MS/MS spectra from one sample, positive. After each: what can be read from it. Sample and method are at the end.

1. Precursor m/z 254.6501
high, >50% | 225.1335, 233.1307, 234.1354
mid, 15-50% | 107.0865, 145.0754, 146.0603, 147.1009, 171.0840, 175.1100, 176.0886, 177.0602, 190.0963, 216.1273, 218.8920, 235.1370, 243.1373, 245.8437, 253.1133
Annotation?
Unknown. Eluted at 7.0 min.

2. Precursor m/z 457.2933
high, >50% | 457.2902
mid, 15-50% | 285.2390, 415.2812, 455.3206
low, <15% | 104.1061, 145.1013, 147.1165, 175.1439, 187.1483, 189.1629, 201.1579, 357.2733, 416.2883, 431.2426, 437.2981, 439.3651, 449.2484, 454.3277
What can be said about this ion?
Best ion formula, uncertain: C28H41O5+. Eluted at 7.0 min.

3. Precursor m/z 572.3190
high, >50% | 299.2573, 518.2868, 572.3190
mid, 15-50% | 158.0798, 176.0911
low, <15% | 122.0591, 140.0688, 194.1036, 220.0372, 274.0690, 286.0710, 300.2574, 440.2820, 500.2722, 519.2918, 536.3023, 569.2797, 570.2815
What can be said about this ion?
Neutral losses: 3 H2O to 518.2868. Tentative formulas, best first: C25H51NO11P+ (score 0.09, explains 86%). Eluted at 7.0 min.

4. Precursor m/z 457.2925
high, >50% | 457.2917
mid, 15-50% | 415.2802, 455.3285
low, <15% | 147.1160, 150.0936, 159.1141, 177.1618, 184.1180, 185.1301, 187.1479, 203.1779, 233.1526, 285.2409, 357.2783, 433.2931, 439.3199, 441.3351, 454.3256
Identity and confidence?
Best ion formula, uncertain: C28H41O5+. Eluted at 7.0 min.

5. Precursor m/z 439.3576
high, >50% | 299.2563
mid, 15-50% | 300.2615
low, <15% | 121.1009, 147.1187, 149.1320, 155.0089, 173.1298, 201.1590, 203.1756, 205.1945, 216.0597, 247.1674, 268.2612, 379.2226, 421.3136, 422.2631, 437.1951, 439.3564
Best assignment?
Ion formula C30H47O2+; adduct and structure open. A better scan would help confirm this. Much of the strong signal is not assigned to this ion. Eluted at 7.0 min.

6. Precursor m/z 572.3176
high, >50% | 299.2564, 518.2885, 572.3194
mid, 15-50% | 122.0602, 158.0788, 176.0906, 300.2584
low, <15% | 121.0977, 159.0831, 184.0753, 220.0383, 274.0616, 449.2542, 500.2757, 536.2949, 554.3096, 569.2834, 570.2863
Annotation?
Neutral losses: H2O to 554.3096, 2 H2O to 536.2949, 3 H2O to 518.2885. Eluted at 7.0 min.

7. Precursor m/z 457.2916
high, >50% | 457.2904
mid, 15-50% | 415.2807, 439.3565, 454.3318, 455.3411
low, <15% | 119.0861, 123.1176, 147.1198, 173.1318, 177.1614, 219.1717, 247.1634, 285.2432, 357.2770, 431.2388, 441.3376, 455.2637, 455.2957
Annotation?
Neutral losses: C2H2O to 415.2807. By mass alone: 123.1176 C9H15+, 119.0861 C9H11+. Eluted at 7.0 min.

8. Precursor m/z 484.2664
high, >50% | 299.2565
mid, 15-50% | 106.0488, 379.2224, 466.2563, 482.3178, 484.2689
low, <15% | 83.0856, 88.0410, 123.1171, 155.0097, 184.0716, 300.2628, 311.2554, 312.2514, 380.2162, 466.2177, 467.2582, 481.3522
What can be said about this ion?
A weak lead: LPS 15:0, C21H42NO9P, [M+H]+. Eluted at 7.1 min.
Peak assignments: m/z 484.2689 precursor | m/z 466.2563 C21H41NO8P+ | m/z 380.2162 C17H35NO6P+ | m/z 379.2224 C18H36O6P+ | m/z 312.2514 C18H34NO3+ | m/z 311.2554 C19H35O3+ | m/z 299.2565 C18H35O3+ | m/z 184.0716 C5H15NO4P+ | m/z 155.0097 C3H8O5P+ | m/z 123.1171 C9H15+ | m/z 106.0488 C3H8NO3+ | m/z 83.0856 C6H11+

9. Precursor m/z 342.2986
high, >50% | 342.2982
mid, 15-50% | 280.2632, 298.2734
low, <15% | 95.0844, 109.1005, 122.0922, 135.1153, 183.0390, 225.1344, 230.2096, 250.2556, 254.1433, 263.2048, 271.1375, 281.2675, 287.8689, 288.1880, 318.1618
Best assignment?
Best ion formula, uncertain: C20H40NO3+. Eluted at 7.1 min.
Peak assignments: m/z 342.2982 precursor | m/z 298.2734 C18H36NO2+ | m/z 280.2632 C18H34NO+ | m/z 230.2096 C13H28NO2+ | m/z 135.1153 C10H15+ | m/z 109.1005 C8H13+ | m/z 95.0844 C7H11+

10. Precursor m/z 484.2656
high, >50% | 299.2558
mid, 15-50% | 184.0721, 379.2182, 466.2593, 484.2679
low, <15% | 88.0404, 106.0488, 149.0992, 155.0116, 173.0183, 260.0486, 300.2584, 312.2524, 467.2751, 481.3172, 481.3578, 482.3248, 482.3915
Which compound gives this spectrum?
A weak lead: LPS 15:0, C21H42NO9P, [M+H]+. Eluted at 7.1 min.
Peak assignments: m/z 484.2679 precursor | m/z 312.2524 C18H34NO3+ | m/z 299.2558 C18H35O3+ | m/z 184.0721 C5H15NO4P+ | m/z 106.0488 C3H8NO3+ | m/z 88.0404 C3H6NO2+

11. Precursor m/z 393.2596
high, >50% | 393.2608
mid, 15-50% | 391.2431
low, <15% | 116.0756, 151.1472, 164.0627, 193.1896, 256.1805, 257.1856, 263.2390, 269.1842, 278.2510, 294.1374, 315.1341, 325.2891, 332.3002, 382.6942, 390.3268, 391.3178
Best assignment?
Best ion formula, uncertain: C23H37O5+. A better scan would help confirm this. Eluted at 7.1 min.

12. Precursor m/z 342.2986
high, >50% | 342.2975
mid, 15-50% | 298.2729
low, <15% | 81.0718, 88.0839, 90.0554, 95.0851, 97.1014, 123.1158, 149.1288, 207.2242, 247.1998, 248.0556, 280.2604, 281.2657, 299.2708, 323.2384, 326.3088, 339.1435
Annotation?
Best ion formula, uncertain: C20H40NO3+. Eluted at 7.1 min.
Peak assignments: m/z 342.2975 precursor | m/z 298.2729 C18H36NO2+ | m/z 280.2604 C18H34NO+ | m/z 123.1158 C9H15+ | m/z 97.1014 C7H13+ | m/z 95.0851 C7H11+ | m/z 90.0554 C3H8NO2+

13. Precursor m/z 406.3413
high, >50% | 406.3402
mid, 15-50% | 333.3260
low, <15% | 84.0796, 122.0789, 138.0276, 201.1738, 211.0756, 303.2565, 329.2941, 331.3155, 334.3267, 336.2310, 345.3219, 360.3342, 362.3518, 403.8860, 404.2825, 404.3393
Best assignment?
Likely formula C24H43N3O2 ([M+H]+, ion C24H44N3O2+). A better scan would help confirm this. Eluted at 7.1 min.
Peak assignments: m/z 406.3402 precursor | m/z 362.3518 C23H44N3+ | m/z 360.3342 C23H42N3+ | m/z 333.3260 C22H41N2+ | m/z 329.2941 C22H37N2+ | m/z 84.0796 C5H10N+

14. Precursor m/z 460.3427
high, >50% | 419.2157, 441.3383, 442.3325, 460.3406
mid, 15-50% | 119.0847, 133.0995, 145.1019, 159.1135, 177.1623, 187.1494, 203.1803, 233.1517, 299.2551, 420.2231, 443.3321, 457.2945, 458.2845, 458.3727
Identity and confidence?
Best ion formula, uncertain: C28H46NO4+. A better scan would help confirm this. Eluted at 7.1 min.

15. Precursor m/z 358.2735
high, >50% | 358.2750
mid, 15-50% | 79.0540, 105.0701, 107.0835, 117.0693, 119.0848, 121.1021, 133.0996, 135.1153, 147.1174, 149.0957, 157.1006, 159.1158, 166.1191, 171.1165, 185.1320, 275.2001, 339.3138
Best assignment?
Best ion formula, uncertain: C23H36NO2+. Eluted at 7.2 min.
Peak assignments: m/z 358.2750 precursor | m/z 275.2001 C18H27O2+ | m/z 185.1320 C14H17+ | m/z 171.1165 C13H15+ | m/z 159.1158 C12H15+ | m/z 157.1006 C12H13+ | m/z 149.0957 C10H13O+ | m/z 147.1174 C11H15+ | m/z 135.1153 C10H15+ | m/z 133.0996 C10H13+ | m/z 121.1021 C9H13+ | m/z 119.0848 C9H11+ | m/z 117.0693 C9H9+ | m/z 105.0701 C8H9+ | m/z 79.0540 C6H7+

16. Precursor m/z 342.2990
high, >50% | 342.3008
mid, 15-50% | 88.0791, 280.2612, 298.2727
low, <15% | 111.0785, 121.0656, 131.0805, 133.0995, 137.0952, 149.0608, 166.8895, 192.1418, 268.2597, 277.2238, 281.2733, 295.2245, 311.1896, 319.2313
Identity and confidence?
Best ion formula, uncertain: C20H40NO3+. Eluted at 7.2 min.

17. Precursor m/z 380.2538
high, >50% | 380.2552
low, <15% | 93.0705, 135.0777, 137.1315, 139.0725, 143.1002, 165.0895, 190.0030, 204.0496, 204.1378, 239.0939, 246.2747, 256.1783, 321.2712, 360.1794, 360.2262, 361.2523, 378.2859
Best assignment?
Best ion formula, uncertain: C23H35NNaO2+. This ion alone may not settle the call. Eluted at 7.2 min.

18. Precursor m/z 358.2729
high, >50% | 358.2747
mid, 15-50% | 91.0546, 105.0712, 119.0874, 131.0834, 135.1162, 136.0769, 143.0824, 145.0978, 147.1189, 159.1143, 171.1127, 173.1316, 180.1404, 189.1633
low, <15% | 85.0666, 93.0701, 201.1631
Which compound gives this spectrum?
Best ion formula, uncertain: C23H36NO2+. Eluted at 7.2 min.

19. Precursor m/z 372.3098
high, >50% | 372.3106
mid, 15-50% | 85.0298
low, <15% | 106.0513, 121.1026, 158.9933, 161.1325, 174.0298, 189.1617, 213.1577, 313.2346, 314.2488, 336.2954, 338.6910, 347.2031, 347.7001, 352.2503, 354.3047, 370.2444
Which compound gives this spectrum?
Best ion formula, uncertain: C21H42NO4+. Eluted at 7.2 min.

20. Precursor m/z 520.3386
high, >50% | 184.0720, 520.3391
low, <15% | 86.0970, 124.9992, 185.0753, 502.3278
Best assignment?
Probably LPC 18:2, C26H50NO7P, as [M+H]+. Eluted at 7.2 min.
Peak assignments: m/z 520.3391 precursor | m/z 184.0720 C5H15NO4P+ | m/z 124.9992 C2H6O4P+

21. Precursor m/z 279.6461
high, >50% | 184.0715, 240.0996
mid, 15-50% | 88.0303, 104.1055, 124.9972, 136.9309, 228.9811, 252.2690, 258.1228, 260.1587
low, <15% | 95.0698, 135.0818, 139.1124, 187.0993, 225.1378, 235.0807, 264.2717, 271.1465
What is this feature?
Unassigned. Eluted at 7.2 min.

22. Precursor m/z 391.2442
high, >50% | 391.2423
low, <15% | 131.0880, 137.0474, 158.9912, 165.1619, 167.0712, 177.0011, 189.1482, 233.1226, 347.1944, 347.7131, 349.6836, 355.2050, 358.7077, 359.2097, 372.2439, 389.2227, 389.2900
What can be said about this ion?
Best ion formula, uncertain: C21H36NaO5+. This ion alone may not settle the call. Eluted at 7.2 min.

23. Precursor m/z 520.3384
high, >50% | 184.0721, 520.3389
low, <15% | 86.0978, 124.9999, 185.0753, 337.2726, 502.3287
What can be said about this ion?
Probably LPC 18:2, C26H50NO7P, as [M+H]+. Eluted at 7.2 min.
Peak assignments: m/z 520.3389 precursor | m/z 184.0721 C5H15NO4P+ | m/z 124.9999 C2H6O4P+

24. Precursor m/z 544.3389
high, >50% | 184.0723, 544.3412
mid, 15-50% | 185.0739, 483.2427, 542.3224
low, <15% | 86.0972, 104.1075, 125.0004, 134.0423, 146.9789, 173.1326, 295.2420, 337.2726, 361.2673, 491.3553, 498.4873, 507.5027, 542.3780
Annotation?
A weak lead: LPC 20:4, C28H50NO7P, [M+H]+. Eluted at 7.3 min.
Peak assignments: m/z 544.3412 precursor | m/z 337.2726 C21H37O3+ | m/z 184.0723 C5H15NO4P+ | m/z 125.0004 C2H6O4P+ | m/z 104.1075 C5H14NO+ | m/z 86.0972 C5H12N+

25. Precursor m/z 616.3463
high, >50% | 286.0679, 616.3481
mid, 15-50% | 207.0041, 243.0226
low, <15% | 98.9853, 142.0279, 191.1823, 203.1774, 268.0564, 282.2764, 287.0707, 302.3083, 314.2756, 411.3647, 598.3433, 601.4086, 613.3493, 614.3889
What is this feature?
Likely formula C27H54NO12P ([M+H]+, ion C27H55NO12P+). Class: Glycerophospholipids. A better scan would help confirm this. Eluted at 7.3 min.
Structure candidates for C27H54NO12P [M+H]+, most likely first: CCCCCCCCCCCCCCCC(=O)OCC(O)COP(=O)(O)OCCNCC1(O)OCC(O)C(O)C1O: 28% | CCCCCCCCCCCCCCCC(=O)OC(CO)COP(=O)(O)OCCNCC1(O)OCC(O)C(O)C1O: 9% | none of these: 63%
Peak assignments: m/z 616.3481 precursor | m/z 282.2764 C18H36NO+ | m/z 268.0564 C8H15NO7P+ | m/z 207.0041 C6H8O6P+ | m/z 203.1774 C15H23+

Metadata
Organism or sample type: Mus musculus
MS platform: maXis
Sample metadata: antibiotics: none; extract: ethanol-water (9:1); treatment: normal chow diet; strain: C57Bl/6; method: reverse phase C18, ESI positive, maXis Impact HD; material: feces; time: 2 months
Title: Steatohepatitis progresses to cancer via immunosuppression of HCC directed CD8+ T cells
